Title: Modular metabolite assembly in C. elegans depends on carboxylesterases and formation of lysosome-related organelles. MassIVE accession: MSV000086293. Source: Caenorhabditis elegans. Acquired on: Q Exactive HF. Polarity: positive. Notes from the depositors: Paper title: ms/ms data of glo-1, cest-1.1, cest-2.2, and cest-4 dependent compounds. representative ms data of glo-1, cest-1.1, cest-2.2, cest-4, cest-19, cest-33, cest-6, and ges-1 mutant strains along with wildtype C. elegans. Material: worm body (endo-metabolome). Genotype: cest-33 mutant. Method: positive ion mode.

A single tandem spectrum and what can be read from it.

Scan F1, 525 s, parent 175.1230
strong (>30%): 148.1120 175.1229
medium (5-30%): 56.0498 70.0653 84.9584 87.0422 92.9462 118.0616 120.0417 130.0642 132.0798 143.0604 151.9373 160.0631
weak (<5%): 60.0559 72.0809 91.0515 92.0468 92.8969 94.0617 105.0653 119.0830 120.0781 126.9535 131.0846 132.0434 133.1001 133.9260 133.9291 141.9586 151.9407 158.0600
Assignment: Best ion formula, uncertain: C11H15N2+.
Peak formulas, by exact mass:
  56.0498 C3H6N+
  70.0653 C4H8N+
  130.0642 C9H8N+ (loss of C2H7N)
  132.0798 C9H10N+ (loss of C2H5N)
  148.1120 C10H14N+ (loss of HCN)
  175.1229 C11H15N2+ precursor
Chance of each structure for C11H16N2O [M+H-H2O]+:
  26% tocainide, Cc1cccc(C)c1NC(=O)C(C)N
  74% none of these
